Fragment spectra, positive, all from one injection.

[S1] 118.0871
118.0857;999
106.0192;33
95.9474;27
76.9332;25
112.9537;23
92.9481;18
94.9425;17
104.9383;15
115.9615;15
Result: The ion is C5H12NO2+. This scan alone may not settle the call. Retention 8.9 min.

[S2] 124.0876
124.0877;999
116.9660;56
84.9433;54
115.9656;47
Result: Best ion formula, uncertain: C6H10N3+. This scan alone may not settle the call. Retention 8.9 min.

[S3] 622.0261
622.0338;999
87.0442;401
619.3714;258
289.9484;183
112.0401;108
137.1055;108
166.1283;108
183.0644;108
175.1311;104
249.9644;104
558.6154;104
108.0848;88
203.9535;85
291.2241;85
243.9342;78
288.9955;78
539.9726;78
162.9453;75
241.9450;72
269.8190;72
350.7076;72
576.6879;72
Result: Unknown. Retention 8.9 min.

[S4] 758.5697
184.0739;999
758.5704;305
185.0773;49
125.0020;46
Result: Tentatively the lipid PC 34:2 (C42H80NO8P, [M+H]+). Estimated probability 0.54. Retention 9.1 min.

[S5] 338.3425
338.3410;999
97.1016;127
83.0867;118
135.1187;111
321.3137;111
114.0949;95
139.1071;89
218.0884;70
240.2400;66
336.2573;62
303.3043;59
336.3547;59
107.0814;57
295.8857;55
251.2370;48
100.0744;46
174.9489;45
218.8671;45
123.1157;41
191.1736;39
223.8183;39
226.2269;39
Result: Precursor loses H2O + NH3 to 303.3043. The ion is C22H44NO+. Retention 9.1 min.

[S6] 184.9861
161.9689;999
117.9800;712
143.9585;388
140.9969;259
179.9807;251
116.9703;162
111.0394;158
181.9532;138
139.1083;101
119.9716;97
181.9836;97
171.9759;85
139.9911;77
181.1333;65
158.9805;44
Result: Likely inorganic or metal-containing ion. Estimated probability 0.80. Retention 9.1 min.

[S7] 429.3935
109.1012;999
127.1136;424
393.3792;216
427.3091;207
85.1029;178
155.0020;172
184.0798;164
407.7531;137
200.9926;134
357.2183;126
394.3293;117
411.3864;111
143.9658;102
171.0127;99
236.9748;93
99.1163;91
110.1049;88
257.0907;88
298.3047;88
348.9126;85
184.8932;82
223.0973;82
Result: Best ion formula, uncertain: C26H53O4+. Some main peaks are unassigned, so the spectrum may be mixed. Retention 9.2 min.

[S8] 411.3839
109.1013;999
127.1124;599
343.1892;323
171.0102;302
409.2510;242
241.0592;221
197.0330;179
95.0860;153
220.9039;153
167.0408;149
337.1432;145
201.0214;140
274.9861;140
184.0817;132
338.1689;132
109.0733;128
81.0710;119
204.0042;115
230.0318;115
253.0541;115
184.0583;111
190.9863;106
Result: Assigned ions: 127.1124 C8H15O+, 109.1013 C8H13+. Best ion formula, uncertain: C26H51O3+. Some main peaks are unassigned, so the spectrum may be mixed. Retention 9.2 min.

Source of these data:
Sample origin: Mus musculus
Acquired on: Bruker impact HD (Q-TOF)
Preparation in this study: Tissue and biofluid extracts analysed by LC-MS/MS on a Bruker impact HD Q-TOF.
Run details: treatment: saline (vehicle control); material: serum; time: embryonic day 17.5
Title: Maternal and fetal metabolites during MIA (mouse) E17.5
Tags: Microbiome, pregnancy, fetomaternal
MassIVE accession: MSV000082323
